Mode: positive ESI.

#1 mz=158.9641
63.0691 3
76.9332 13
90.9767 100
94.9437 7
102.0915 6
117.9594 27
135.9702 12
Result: Reads as inorganic or metal-containing ion. Estimated probability 0.80. Observed at 7.7 min.

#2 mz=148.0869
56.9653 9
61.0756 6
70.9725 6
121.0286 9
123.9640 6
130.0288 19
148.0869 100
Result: Tentative composition C8H10N3+. This scan alone may not settle the call. Observed at 7.7 min.

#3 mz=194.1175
58.0656 19 C3H8N+ loss of C8H8O2
107.0490 2 C7H7O+ loss of C4H9NO
135.0441 53 C8H7O2+ loss of C3H9N
136.0477 3
194.1176 100 C11H16NO2+ precursor
Result: Tentatively (4-carboxyphenyl)methyl-trimethylazanium, C[N+](C)(C)Cc1ccc(C(=O)O)cc1 (C11H16NO2, [M]+). Estimated probability 0.58. Observed at 7.7 min.
Ranked candidates for C11H16NO2 [M]+: (4-carboxyphenyl)methyl-trimethylazanium, C[N+](C)(C)Cc1ccc(C(=O)O)cc1 (58%) | (3-carboxyphenyl)methyl-trimethylazanium, C[N+](C)(C)Cc1cccc(C(=O)O)c1 (6%) | none of these (36%)

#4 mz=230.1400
50.9542 4
61.0177 4
74.9268 4
124.0869 5 C6H10N3+ loss of C6H6N2
148.0869 13 C8H10N3+ loss of C4H6N2
230.1405 100 C12H16N5+ precursor
Result: Tentative composition C12H16N5+. Estimated probability 0.68. Observed at 7.7 min.

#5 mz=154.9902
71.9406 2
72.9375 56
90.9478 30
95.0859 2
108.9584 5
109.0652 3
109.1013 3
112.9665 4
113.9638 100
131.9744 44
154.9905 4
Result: Reads as inorganic or metal-containing ion. Estimated probability 0.80. Observed at 7.9 min.

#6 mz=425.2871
77.0883 6
90.9766 6
101.0672 5
111.1176 6 C8H15+
123.0414 11 C5H8NaO2+
137.0565 6 C6H10NaO2+
237.1093 8 C11H18NaO4+ loss of C11H24O2
386.7216 6
425.2883 100 C22H42NaO6+ precursor
Result: Tentative composition C22H42NaO6+. Estimated probability 0.62. Observed at 7.9 min.
Ranked candidates for C22H42O6 [M+Na]+: Span 40, CCCCCCCCCCCCCCCC(=O)OCC(O)C1OCC(O)C1O (30%) | none of these (70%)

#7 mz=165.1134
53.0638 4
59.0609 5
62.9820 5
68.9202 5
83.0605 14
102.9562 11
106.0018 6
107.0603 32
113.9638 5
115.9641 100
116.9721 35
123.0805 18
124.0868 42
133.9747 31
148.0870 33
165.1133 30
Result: Tentative composition C8H13N4+. Observed at 7.9 min.

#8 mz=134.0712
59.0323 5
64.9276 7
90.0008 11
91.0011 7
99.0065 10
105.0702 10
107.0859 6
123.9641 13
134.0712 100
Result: Tentative composition C7H8N3+. This scan alone may not settle the call. Observed at 8.0 min.

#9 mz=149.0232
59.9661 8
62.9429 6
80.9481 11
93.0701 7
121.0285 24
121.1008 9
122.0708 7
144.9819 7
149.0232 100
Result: Tentative composition C8H5O3+. Observed at 8.1 min.

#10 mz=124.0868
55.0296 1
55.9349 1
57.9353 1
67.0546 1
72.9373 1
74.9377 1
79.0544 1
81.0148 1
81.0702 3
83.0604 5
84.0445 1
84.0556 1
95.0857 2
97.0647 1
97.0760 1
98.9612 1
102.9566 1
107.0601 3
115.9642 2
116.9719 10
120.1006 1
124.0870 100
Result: Composition C6H10N3+; not identified further. Observed at 8.2 min.

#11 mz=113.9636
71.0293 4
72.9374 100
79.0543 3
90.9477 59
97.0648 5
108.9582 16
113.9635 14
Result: Reads as iron adduct ion (FeC2H4NO+). Estimated probability 0.97. Observed at 8.2 min.

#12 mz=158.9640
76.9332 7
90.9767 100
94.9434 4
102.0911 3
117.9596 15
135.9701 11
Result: Reads as inorganic or metal-containing ion. Estimated probability 0.80. Observed at 8.2 min.

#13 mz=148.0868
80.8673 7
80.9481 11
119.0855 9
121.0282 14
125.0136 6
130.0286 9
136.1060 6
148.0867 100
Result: Tentative composition C8H10N3+. This scan alone may not settle the call. Observed at 8.2 min.

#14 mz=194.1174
58.0656 21 C3H8N+ loss of C8H8O2
72.8861 1
107.0493 2
135.0440 55 C8H7O2+ loss of C3H9N
136.0476 3
194.1175 100 C11H16NO2+ precursor
Result: Tentatively (4-carboxyphenyl)methyl-trimethylazanium, C[N+](C)(C)Cc1ccc(C(=O)O)cc1 (C11H16NO2, [M]+). Estimated probability 0.58. Observed at 8.2 min.
Ranked candidates for C11H16NO2 [M]+: (4-carboxyphenyl)methyl-trimethylazanium, C[N+](C)(C)Cc1ccc(C(=O)O)cc1 (58%) | (3-carboxyphenyl)methyl-trimethylazanium, C[N+](C)(C)Cc1cccc(C(=O)O)c1 (6%) | none of these (36%)

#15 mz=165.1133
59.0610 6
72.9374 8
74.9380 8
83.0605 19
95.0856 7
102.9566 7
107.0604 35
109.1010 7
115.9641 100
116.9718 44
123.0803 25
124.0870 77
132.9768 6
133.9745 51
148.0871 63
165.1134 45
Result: Tentative composition C8H13N4+. Observed at 8.4 min.

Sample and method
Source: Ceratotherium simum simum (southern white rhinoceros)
Instrument: Q Exactive
Study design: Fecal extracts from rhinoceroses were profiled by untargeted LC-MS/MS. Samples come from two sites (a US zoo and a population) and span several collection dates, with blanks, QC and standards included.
Health: healthy
Method: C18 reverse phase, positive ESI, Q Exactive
Material: feces
Sex: female
Setting: zoo
Extract: methanol-water (1:1)
Latitude and longitude as deposited: 32.88 N, 117.23 W
Project: SD Zoo - Rhino fecal samples 2019
Keywords: Rhino, fecal
Accession: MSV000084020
